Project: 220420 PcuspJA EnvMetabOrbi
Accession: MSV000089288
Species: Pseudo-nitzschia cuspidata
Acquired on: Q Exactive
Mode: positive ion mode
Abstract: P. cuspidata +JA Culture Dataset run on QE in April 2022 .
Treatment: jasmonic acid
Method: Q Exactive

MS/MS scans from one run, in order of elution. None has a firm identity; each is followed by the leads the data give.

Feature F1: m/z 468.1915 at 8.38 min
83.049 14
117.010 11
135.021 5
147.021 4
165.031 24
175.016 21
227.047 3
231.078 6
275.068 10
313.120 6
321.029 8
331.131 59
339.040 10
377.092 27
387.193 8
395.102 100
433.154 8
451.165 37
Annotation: Losses from the precursor: NH3 to 451.165. Low-mass fragments fit 83.049 C5H7O+.

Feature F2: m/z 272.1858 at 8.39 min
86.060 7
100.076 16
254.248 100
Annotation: The ion is C14H26NO4+. This scan alone may not settle the call. Some main peaks are unassigned, so the spectrum may be mixed.

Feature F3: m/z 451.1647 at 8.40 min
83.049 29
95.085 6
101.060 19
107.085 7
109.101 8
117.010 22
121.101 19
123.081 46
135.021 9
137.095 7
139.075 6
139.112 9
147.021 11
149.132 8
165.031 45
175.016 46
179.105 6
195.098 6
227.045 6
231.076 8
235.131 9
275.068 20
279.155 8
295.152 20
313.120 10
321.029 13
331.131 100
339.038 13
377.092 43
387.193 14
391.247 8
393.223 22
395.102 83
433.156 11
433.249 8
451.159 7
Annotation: Losses from the precursor: C4H8 to 395.102. Candidate ion formulas, none certain: C19H33O8P2+ (score 0.79, explains 84%); C24H29NaO5P+ (score 0.09, explains 89%). If right, neutral C19H32O8P2, [M+H]+. Under C19H33O8P2+: fragment formulas: 395.102 C15H25O8P2+, 377.092 C15H23O7P2+, 321.029 C11H15O7P2+, 313.120 C15H22O5P+, 175.016 C6H8O4P+, 165.031 C5H10O4P+, 149.132 C11H17+, 147.021 C5H8O3P+, 139.112 C9H15O+, 139.075 C8H11O2+, 135.021 C4H8O3P+, 109.101 C8H13+, 107.085 C8H11+, 101.060 C5H9O2+, 95.085 C7H11+, 83.049 C5H7O+.

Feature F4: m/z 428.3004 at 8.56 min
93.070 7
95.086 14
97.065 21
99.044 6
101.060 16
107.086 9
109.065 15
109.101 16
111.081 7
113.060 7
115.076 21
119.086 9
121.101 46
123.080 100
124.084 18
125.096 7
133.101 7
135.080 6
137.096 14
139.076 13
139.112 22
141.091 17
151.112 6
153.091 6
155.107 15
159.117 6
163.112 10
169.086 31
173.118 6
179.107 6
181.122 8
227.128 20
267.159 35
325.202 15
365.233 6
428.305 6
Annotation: Ion C23H42NO6+, likely [M+NH4]+ of C23H38O6; structure open. Confidence 0.83.
Fragment ions: 428.305 C23H42NO6+ precursor; 365.233 C21H33O5+; 325.202 C18H29O5+; 267.159 C15H23O4+; 227.128 C12H19O4+; 181.122 C11H17O2+; 179.107 C11H15O2+; 173.118 C9H17O3+; 169.086 C9H13O3+; 163.112 C11H15O+; 155.107 C9H15O2+; 153.091 C9H13O2+; 151.112 C10H15O+; 141.091 C8H13O2+; 139.112 C9H15O+; 139.076 C8H11O2+; 135.080 C9H11O+; 125.096 C8H13O+; 119.086 C9H11+; 115.076 C6H11O2+; 113.060 C6H9O2+; 111.081 C7H11O+; 109.101 C8H13+; 109.065 C7H9O+; 107.086 C8H11+; 101.060 C5H9O2+; 99.044 C5H7O2+; 97.065 C6H9O+; 95.086 C7H11+; 93.070 C7H9+

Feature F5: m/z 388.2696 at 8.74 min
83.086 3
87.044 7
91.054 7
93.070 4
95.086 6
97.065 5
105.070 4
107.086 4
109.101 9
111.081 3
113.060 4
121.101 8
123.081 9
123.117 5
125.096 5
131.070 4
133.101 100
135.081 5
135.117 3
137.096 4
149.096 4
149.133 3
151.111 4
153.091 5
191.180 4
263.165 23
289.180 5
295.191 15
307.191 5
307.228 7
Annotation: Ion C20H38NO6+, likely [M+NH4]+ of C20H34O6; structure open. Confidence 0.87.
Fragment ions: 307.228 C19H31O3+; 307.191 C18H27O4+; 295.191 C17H27O4+; 289.180 C18H25O3+; 153.091 C9H13O2+; 135.081 C9H11O+; 131.070 C6H11O3+; 125.096 C8H13O+; 123.117 C9H15+; 109.101 C8H13+; 107.086 C8H11+; 97.065 C6H9O+; 95.086 C7H11+; 91.054 C7H7+; 87.044 C4H7O2+

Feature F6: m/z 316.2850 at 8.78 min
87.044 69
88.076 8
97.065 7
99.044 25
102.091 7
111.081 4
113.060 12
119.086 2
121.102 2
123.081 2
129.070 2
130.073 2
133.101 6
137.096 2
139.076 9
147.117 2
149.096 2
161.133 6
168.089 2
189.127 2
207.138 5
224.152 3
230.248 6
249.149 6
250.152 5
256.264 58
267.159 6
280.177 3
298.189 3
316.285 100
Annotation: Ion formula probably C18H38NO3+. Confidence 0.85.
Fragment ions: 316.285 C18H38NO3+ precursor; 256.264 C16H34NO+; 230.248 C14H32NO+; 161.133 C12H17+; 139.076 C8H11O2+; 113.060 C6H9O2+; 111.081 C7H11O+; 102.091 C5H12NO+; 99.044 C5H7O2+; 97.065 C6H9O+; 88.076 C4H10NO+; 87.044 C4H7O2+

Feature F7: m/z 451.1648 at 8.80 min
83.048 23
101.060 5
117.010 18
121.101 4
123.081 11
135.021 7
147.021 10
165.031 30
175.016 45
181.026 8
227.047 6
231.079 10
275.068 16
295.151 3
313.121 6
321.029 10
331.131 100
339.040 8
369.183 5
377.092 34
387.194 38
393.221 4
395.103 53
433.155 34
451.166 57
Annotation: Losses from the precursor: H2O to 433.155, C4H8 to 395.103. Candidate ion formulas, none certain: C19H33O8P2+ (score 0.78, explains 95%). If right, neutral C19H32O8P2, [M+H]+. Under C19H33O8P2+: assigned ions: 433.155 C19H31O7P2+, 395.103 C15H25O8P2+, 377.092 C15H23O7P2+, 369.183 C19H30O5P+, 339.040 C11H17O8P2+, 321.029 C11H15O7P2+, 313.121 C15H22O5P+, 231.079 C10H16O4P+, 227.047 C10H12O4P+, 181.026 C5H10O5P+, 175.016 C6H8O4P+, 165.031 C5H10O4P+, 147.021 C5H8O3P+, 135.021 C4H8O3P+, 101.060 C5H9O2+, 83.048 C5H7O+.

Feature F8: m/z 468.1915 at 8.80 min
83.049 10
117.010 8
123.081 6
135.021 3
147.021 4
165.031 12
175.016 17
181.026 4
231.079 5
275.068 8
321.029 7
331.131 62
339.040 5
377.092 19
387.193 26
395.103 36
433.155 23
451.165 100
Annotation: Losses from the precursor: NH3 to 451.165, H2O + NH3 to 433.155. Candidate ion formulas, none certain: C24H32NNaO5P+ (score 0.74, explains 88%); C25H32ClNNaO4+ (score 0.08, explains 88%). If right, neutral C24H32NO5P, [M+Na]+. Under C24H32NNaO5P+: main product ions: 451.165 C24H29NaO5P+, 395.103 C20H21NaO5P+, 339.040 C16H13NaO5P+, 83.049 C5H7O+.

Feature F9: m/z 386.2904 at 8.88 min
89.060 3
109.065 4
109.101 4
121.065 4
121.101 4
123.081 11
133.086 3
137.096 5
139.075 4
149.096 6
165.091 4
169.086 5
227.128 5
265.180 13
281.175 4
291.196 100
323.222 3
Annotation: Ion C21H40NO5+, likely [M+NH4]+ of C21H36O5; structure open. Confidence 0.78.
Fragment ions: 291.196 C18H27O3+; 227.128 C12H19O4+; 169.086 C9H13O3+; 149.096 C10H13O+; 121.065 C8H9O+; 109.101 C8H13+

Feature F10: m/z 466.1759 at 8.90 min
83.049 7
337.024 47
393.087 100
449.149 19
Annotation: Losses from the precursor: NH3 to 449.149. Low-mass fragments fit 83.049 C5H7O+. Candidate ion formulas, none certain: C19H34NO8P2+ (score 0.35, explains 100%).

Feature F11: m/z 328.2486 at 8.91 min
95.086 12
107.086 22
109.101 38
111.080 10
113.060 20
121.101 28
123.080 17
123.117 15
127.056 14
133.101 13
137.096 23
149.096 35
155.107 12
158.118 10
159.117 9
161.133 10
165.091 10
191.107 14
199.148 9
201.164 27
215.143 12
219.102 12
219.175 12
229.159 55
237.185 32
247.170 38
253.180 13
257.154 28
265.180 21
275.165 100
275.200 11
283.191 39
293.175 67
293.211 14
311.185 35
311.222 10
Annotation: Ion formula probably C18H34NO4+. Confidence 0.59.
Fragment ions: 311.222 C18H31O4+; 293.211 C18H29O3+; 283.191 C16H27O4+; 265.180 C16H25O3+; 253.180 C15H25O3+; 247.170 C16H23O2+; 237.185 C15H25O2+; 229.159 C16H21O+; 219.175 C15H23O+; 215.143 C15H19O+; 201.164 C15H21+; 199.148 C15H19+; 165.091 C10H13O2+; 161.133 C12H17+; 158.118 C8H16NO2+; 155.107 C9H15O2+; 149.096 C10H13O+; 123.117 C9H15+; 113.060 C6H9O2+; 111.080 C7H11O+; 109.101 C8H13+; 107.086 C8H11+; 95.086 C7H11+

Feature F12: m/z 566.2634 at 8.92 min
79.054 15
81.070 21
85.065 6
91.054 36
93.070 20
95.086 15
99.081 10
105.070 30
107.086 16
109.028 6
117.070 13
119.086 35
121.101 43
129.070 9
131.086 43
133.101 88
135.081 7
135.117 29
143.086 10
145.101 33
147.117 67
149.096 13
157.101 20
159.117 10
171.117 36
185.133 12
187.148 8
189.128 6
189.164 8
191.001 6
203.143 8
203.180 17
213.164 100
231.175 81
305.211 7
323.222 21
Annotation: Tentatively the lipid SQMG 16:4 (C25H40O11S, [M+NH4]+). Confidence 0.56.
Fragment ions: 323.222 C19H31O4+; 305.211 C19H29O3+; 231.175 C16H23O+; 213.164 C16H21+; 203.180 C15H23+; 203.143 C14H19O+; 191.001 C6H7O5S+; 189.164 C14H21+; 189.128 C13H17O+; 187.148 C14H19+; 185.133 C14H17+; 171.117 C13H15+; 157.101 C12H13+; 149.096 C10H13O+; 147.117 C11H15+; 145.101 C11H13+; 143.086 C11H11+; 135.117 C10H15+; 135.081 C9H11O+; 131.086 C10H11+; 129.070 C10H9+; 119.086 C9H11+; 117.070 C9H9+; 109.028 C6H5O2+; 107.086 C8H11+; 105.070 C8H9+; 99.081 C6H11O+; 95.086 C7H11+; 93.070 C7H9+; 91.054 C7H7+; 85.065 C5H9O+; 81.070 C6H9+; 79.054 C6H7+

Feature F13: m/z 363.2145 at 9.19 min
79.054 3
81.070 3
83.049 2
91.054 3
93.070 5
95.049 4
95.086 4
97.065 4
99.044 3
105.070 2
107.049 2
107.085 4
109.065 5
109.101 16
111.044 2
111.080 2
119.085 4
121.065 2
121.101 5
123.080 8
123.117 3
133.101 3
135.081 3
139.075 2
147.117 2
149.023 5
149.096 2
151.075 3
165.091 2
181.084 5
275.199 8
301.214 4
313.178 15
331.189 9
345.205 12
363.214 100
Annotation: Ion formula probably C19H32NaO5+. Confidence 0.79.
Fragment ions: 363.214 C19H32NaO5+ precursor; 331.189 C18H28NaO4+; 301.214 C18H30NaO2+; 275.199 C16H28NaO2+; 181.084 C8H14NaO3+; 165.091 C10H13O2+; 151.075 C9H11O2+; 149.096 C10H13O+; 149.023 C8H5O3+; 147.117 C11H15+; 139.075 C8H11O2+; 135.081 C9H11O+; 123.117 C9H15+; 121.065 C8H9O+; 119.085 C9H11+; 111.080 C7H11O+; 111.044 C6H7O2+; 109.101 C8H13+; 109.065 C7H9O+; 107.085 C8H11+; 107.049 C7H7O+; 105.070 C8H9+; 99.044 C5H7O2+; 97.065 C6H9O+; 95.086 C7H11+; 95.049 C6H7O+; 93.070 C7H9+; 91.054 C7H7+; 83.049 C5H7O+; 81.070 C6H9+; 79.054 C6H7+

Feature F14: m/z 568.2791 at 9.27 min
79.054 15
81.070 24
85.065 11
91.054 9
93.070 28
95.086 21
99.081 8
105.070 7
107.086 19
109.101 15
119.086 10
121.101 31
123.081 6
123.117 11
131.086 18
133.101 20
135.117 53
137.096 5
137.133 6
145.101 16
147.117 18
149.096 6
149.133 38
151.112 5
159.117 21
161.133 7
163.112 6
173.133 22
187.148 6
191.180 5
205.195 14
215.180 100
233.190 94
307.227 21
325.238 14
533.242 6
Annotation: Tentatively the lipid SQMG 16:3 (C25H42O11S, [M+NH4]+). Confidence 0.73.
Fragment ions: 533.242 C25H41O10S+; 325.238 C19H33O4+; 307.227 C19H31O3+; 233.190 C16H25O+; 215.180 C16H23+; 205.195 C15H25+; 191.180 C14H23+; 187.148 C14H19+; 173.133 C13H17+; 163.112 C11H15O+; 161.133 C12H17+; 151.112 C10H15O+; 149.133 C11H17+; 149.096 C10H13O+; 147.117 C11H15+; 145.101 C11H13+; 137.133 C10H17+; 135.117 C10H15+; 131.086 C10H11+; 123.117 C9H15+; 119.086 C9H11+; 109.101 C8H13+; 107.086 C8H11+; 105.070 C8H9+; 99.081 C6H11O+; 95.086 C7H11+; 93.070 C7H9+; 91.054 C7H7+; 85.065 C5H9O+; 81.070 C6H9+; 79.054 C6H7+

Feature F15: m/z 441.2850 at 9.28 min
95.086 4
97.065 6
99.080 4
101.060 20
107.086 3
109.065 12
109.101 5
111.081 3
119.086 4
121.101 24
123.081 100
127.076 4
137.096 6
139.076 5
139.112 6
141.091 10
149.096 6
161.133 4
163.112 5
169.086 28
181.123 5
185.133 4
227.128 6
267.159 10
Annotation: Ion C24H41O7+, likely [M+H]+ of C24H40O7; structure open. Confidence 0.85.
Fragment ions: 267.159 C15H23O4+; 227.128 C12H19O4+; 185.133 C14H17+; 181.123 C11H17O2+; 169.086 C9H13O3+; 163.112 C11H15O+; 149.096 C10H13O+; 141.091 C8H13O2+; 139.112 C9H15O+; 139.076 C8H11O2+; 109.101 C8H13+; 109.065 C7H9O+; 101.060 C5H9O2+; 99.080 C6H11O+; 97.065 C6H9O+; 95.086 C7H11+

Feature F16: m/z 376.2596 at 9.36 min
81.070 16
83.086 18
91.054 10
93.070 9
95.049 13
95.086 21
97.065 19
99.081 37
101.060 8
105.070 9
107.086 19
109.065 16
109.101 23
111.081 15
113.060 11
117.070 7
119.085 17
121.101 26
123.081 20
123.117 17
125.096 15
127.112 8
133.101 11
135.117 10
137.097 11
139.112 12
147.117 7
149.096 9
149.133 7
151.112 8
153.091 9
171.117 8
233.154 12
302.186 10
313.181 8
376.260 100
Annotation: Ion formula probably C21H34N3O3+. This spectrum alone may not be enough to confirm it. Confidence 0.53.
Ranked candidates for C21H33N3O3 [M+H]+: CC(C)(C)C(=O)Nc1cc(NC(=O)C(C)(C)C)cc(NC(=O)C(C)(C)C)c1: 0.29; other: 0.71
Fragment ions: 376.260 C21H34N3O3+ precursor; 302.186 C17H24N3O2+; 233.154 C15H21O2+; 171.117 C13H15+; 153.091 C9H13O2+; 151.112 C10H15O+; 149.133 C11H17+; 149.096 C10H13O+; 147.117 C11H15+; 139.112 C9H15O+; 135.117 C10H15+; 127.112 C8H15O+; 125.096 C8H13O+; 123.117 C9H15+; 119.085 C9H11+; 117.070 C9H9+; 113.060 C6H9O2+; 111.081 C7H11O+; 109.101 C8H13+; 109.065 C7H9O+; 107.086 C8H11+; 105.070 C8H9+; 101.060 C5H9O2+; 99.081 C6H11O+; 97.065 C6H9O+; 95.086 C7H11+; 95.049 C6H7O+; 93.070 C7H9+; 91.054 C7H7+; 83.086 C6H11+; 81.070 C6H9+
